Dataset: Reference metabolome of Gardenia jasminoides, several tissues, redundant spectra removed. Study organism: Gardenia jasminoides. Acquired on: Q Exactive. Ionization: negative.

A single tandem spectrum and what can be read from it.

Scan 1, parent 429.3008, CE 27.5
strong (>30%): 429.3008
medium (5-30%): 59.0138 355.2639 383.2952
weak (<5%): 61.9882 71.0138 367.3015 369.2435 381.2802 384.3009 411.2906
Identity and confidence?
Precursor loses H2O to 411.2906, CH2O2 to 383.2952. The ion is C27H41O4-.
